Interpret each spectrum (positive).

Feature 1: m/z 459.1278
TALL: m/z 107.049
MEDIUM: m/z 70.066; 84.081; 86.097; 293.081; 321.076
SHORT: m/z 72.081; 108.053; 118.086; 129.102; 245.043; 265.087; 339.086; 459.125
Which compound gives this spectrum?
By mass alone: 118.086 C5H12NO2+, 107.049 C7H7O+, 86.097 C5H12N+, 84.081 C5H10N+, 72.081 C4H10N+, 70.066 C4H8N+. Possible markers: 86.097 (leucine or isoleucine immonium), 84.081 (lysine or pipecolate immonium), 70.066 (proline immonium). No confident formula. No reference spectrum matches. Eluted at 143 s.

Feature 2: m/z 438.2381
TALL: m/z 438.239 [C25H32N3O4+ (precursor)]
MEDIUM: m/z 70.066 [C4H8N+]; 72.081 [C4H10N+]; 84.081 [C5H10N+]; 86.097 [C5H12N+]; 107.049 [C7H7O+]; 110.071 [C5H8N3+]; 116.071 [C5H10NO2+]; 120.081 [C8H10N+]; 147.044 [C9H7O2+]; 251.070 [C16H11O3+]; 295.096 [C18H15O4+]; 324.159 [C20H22NO3+]; 350.139 [C21H20NO4+]
Annotation?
C25H32N3O4+; most likely C25H31N3O4 as [M+H]+. No structure assigned. This scan alone may not settle the call. Eluted at 144 s.
Candidates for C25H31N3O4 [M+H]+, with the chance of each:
- Lunarine, O=C1CCC23C=CC(=O)NCCCCNCCCNC(=O)C=Cc4ccc(c2c4)OC3C1: 17%
- Dicoumaroyl Spermidine, O=C(C=Cc1ccc(O)cc1)NCCCCNCCCNC(=O)C=Cc1ccc(O)cc1: 13%
- O=C1CCC23C=CC(=O)NCCCNCCCCNC(=O)C=Cc4ccc(c2c4)OC3C1: 3%
- none of these: 67%

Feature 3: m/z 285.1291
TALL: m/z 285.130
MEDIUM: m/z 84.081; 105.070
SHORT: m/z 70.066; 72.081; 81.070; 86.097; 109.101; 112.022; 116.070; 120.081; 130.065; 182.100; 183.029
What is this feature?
By mass alone: 116.070 C5H10NO2+, 109.101 C8H13+, 105.070 C8H9+, 84.081 C5H10N+, 81.070 C6H9+, 72.081 C4H10N+, 70.066 C4H8N+. Possible markers: 84.081 (lysine or pipecolate immonium), 70.066 (proline immonium). No confident formula. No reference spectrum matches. Eluted at 144 s.

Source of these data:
Source: Mus musculus
Mass spectrometer: Q Exactive
Preparation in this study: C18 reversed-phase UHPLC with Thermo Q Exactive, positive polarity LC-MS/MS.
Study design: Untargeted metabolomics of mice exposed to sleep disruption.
Strain: C57BL/6N
Method: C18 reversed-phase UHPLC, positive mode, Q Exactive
Treatment: sleep disruption (group not specified)
Study: ONR MouseStudy
Repository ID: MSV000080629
